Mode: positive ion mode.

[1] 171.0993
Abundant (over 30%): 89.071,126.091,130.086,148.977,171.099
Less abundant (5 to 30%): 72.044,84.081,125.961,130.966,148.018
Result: Low-mass fragments fit 130.086 C6H12NO2+, 126.091 C7H12NO+. Formula: undetermined. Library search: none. Retention time: 1.7 min.

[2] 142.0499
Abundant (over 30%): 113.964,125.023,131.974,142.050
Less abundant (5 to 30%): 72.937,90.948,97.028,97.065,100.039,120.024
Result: Mass differences fit NH3 to 125.023, C2H2O to 100.039, CH3NO to 97.028. Composition C6H8NO3+; not identified further. A better scan would help confirm this. Retention time: 1.7 min.

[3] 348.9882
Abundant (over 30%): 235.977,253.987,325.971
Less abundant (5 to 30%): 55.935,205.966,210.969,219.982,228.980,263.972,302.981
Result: Likely inorganic or metal-containing ion. Retention time: 1.7 min.

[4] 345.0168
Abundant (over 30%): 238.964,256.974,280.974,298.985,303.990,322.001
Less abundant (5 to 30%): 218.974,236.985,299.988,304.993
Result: Likely inorganic or metal-containing ion. Retention time: 1.7 min.

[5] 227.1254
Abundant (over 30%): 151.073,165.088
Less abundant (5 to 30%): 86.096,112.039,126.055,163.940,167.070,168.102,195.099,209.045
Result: Mass differences fit CH4O to 195.099. Low-mass fragments fit 168.102 C9H14NO2+, 86.096 C5H12N+. Formula: undetermined. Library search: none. Retention time: 1.7 min.

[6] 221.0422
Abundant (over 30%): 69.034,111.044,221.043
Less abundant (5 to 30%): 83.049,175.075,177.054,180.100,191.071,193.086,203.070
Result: Tentative composition C9H10NaO5+. A better scan would help confirm this. Retention time: 1.8 min.

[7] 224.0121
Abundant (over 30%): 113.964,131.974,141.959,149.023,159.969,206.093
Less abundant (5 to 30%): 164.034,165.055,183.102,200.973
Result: Reads as iron adduct ion (FeC7H10N3O2+). Retention time: 1.8 min.

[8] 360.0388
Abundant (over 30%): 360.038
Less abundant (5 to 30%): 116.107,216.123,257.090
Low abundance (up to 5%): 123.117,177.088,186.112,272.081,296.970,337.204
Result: Low-mass fragments fit 123.117 C9H15+, 116.107 C6H14NO+. Formula: undetermined. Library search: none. Retention time: 1.8 min.

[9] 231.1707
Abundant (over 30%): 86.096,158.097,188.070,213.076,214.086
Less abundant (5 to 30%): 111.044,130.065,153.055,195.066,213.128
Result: Tentative composition C11H23N2O3+. A better scan would help confirm this. Much of the strong signal is not assigned to this ion. Retention time: 1.8 min.

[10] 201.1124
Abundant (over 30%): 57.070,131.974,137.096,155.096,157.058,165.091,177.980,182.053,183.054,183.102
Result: Mass differences fit H2O to 183.102, 2 H2O to 165.091, CH2O2 + H2O to 137.096. Likely formula C10H16O4 ([M+H]+, ion C10H17O4+). Retention time: 1.8 min.

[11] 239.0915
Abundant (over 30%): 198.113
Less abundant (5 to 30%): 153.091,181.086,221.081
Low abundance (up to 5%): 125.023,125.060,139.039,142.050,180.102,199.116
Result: Mass differences fit H2O to 221.081, C3H2O3 to 153.091. Main product ions: 221.081 C12H13O4+, 181.086 C10H13O3+, 153.091 C9H13O2+. Likely formula C12H14O5 ([M+H]+, ion C12H15O5+). Much of the strong signal is not assigned to this ion. Retention time: 1.8 min.

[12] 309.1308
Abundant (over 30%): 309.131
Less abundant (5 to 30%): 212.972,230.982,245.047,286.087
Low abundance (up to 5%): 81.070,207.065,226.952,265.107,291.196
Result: Composition C14H22NaO6+; not identified further. A better scan would help confirm this. Retention time: 1.8 min.

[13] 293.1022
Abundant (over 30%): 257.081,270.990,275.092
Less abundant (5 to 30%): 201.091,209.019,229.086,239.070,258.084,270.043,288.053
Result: Mass differences fit H2O to 275.092, 2 H2O to 257.081, CH2O2 + H2O to 229.086. Fragment formulas: 275.092 C15H15O5+, 257.081 C15H13O4+, 229.086 C14H13O3+, 201.091 C13H13O2+. [M+H]+ of C15H16O6; best candidate, uncertain: Altenuene, COc1cc(O)c2c(c1)C1=CC(O)C(O)CC1(C)OC2=O. Retention time: 1.8 min.
Structure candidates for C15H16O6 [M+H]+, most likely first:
- Altenuene, COc1cc(O)c2c(c1)C1=CC(O)C(O)CC1(C)OC2=O 58%
- none of these 42%

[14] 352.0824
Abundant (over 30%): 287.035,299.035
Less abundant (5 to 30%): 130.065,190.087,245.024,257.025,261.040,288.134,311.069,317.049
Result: Fragment formulas: 299.035 C13H13Cl2N2O2+, 287.035 C12H13Cl2N2O2+. [M+NH4]+ of C13H16Cl2N2O4; best candidate, uncertain: CC(=O)Nc1ccc(C(O)C(CO)NC(=O)C(Cl)Cl)cc1. Class: Benzene and substituted derivatives. Retention time: 1.8 min.
Structure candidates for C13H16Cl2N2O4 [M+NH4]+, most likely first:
- CC(=O)Nc1ccc(C(O)C(CO)NC(=O)C(Cl)Cl)cc1 65%
- CC(=O)Nc1cccc(C(O)C(CO)NC(=O)C(Cl)Cl)c1 (in silico) 3%
- none of these 32%

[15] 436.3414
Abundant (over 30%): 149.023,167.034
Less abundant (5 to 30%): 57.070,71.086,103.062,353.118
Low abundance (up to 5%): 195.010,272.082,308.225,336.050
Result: Likely formula C26H42O4 ([M+NH4]+, ion C26H46NO4+). Class: Benzene and substituted derivatives. Retention time: 1.8 min.
Structure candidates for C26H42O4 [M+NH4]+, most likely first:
- Dinonyl phthalate, CCCCCCCCCOC(=O)c1ccccc1C(=O)OCCCCCCCCC 13%
- Di(2,6-dimethyl-4-heptyl) phthalate, CC(C)CC(CC(C)C)OC(=O)c1ccccc1C(=O)OC(CC(C)C)CC(C)C 4%
- none of these 83%

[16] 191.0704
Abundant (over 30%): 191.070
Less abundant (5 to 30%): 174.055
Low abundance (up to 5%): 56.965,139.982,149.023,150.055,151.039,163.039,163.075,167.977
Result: Mass differences fit C2H4 to 163.039. Tentative composition C11H11O3+. A better scan would help confirm this. Retention time: 1.8 min.

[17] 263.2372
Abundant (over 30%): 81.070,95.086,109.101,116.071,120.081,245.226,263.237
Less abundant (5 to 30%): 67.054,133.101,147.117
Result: Mass differences fit H2O to 245.226. Low-mass fragments fit 147.117 C11H15+, 133.101 C10H13+, 109.101 C8H13+, 95.086 C7H11+, 81.070 C6H9+, 67.054 C5H7+. Formula: undetermined. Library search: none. Retention time: 1.8 min.

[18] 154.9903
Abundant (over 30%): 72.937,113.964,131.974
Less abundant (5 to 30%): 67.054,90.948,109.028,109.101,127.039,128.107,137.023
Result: Reads as iron adduct ion (FeC4H7N2O+). Retention time: 1.9 min.

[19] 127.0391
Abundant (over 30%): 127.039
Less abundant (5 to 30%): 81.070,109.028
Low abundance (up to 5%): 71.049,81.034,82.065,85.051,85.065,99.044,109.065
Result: Mass differences fit H2O to 109.028, CO to 99.044, CH2O2 to 81.034. Low-mass fragments fit 109.028 C6H5O2+, 99.044 C5H7O2+, 81.034 C5H5O+, 71.049 C4H7O+. Formula: undetermined. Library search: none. Retention time: 1.9 min.

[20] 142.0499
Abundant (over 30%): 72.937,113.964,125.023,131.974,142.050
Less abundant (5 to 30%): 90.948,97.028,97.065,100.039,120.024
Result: Mass differences fit NH3 to 125.023, C2H2O to 100.039, CH3NO to 97.028. Composition C6H8NO3+; not identified further. A better scan would help confirm this. Retention time: 1.9 min.

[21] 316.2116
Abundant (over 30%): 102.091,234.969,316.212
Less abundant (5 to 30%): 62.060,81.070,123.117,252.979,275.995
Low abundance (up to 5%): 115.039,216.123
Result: Likely formula C16H29NO5 ([M+H]+, ion C16H30NO5+). Retention time: 1.9 min.
Structure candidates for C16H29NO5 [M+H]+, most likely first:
- COC(=O)CCC(=O)OCCN1C(C)(C)CC(O)CC1(C)C 11%
- CC1(C)CC(OC(=O)CCCC(=O)O)CC(C)(C)N1CCO (in silico) 3%
- COC(=O)CCC(=O)OC1CC(C)(C)N(CCO)C(C)(C)C1 (in silico) 3%
- none of these 83%

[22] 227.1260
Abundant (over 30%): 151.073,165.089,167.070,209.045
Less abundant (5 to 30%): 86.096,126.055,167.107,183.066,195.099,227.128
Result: Mass differences fit CH4O to 195.099. Low-mass fragments fit 167.107 C10H15O2+, 86.096 C5H12N+. Formula: undetermined. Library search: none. Retention time: 1.9 min.

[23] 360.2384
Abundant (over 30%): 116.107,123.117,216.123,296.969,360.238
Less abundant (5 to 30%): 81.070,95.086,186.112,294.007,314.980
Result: Likely formula C18H33NO6 ([M+H]+, ion C18H34NO6+). A better scan would help confirm this. Retention time: 1.9 min.

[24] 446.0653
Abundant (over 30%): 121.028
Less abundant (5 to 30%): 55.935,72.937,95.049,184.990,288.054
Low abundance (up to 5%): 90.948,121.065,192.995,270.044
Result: Low-mass fragments fit 95.049 C6H7O+. Ranked ion formulas (unconfirmed): C19H16N3O8S+ 0.48. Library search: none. Retention time: 1.9 min.

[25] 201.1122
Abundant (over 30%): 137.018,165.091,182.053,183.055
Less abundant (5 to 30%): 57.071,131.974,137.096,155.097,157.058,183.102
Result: Mass differences fit H2O to 183.102, 2 H2O to 165.091, CH2O2 + H2O to 137.096. Composition C10H17O4+; not identified further. A better scan would help confirm this. Much of the strong signal is not assigned to this ion. Retention time: 2.0 min.

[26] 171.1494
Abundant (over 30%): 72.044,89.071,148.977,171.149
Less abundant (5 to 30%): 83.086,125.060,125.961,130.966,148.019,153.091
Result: Tentative composition C9H19N2O+. Retention time: 2.0 min.

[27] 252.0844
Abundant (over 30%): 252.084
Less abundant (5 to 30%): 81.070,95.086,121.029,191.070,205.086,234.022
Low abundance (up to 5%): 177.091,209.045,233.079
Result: Composition C10H15NNaO5+; not identified further. This ion alone may not settle the call. Retention time: 2.0 min.

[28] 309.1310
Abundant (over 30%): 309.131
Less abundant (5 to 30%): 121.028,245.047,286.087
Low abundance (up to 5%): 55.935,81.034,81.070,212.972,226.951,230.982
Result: Composition C14H22NaO6+; not identified further. A better scan would help confirm this. Retention time: 2.0 min.

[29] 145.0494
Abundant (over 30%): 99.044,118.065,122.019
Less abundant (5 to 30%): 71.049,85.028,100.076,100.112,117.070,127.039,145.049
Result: Mass differences fit H2O to 127.039, CH2O2 to 99.044, C2H4O2 to 85.028, C2H2O3 to 71.049. Composition C6H9O4+; not identified further. Retention time: 2.0 min.

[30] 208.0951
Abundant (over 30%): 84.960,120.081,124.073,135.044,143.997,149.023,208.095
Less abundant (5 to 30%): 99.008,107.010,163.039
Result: Tentative composition C9H15NNaO3+. The call may need more than this one scan. Retention time: 2.0 min.

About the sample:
Organism or sample type: Alternaria
Mass spectrometer: Q Exactive
Sample: extract: ethyl acetate; time: 3 weeks; method: C18 reverse phase, positive ESI, Q Exactive; material: fungal culture extract
Dataset: Chemical and Genetic Fungal Diversity
Tags: LCMS, ALTERNARIA
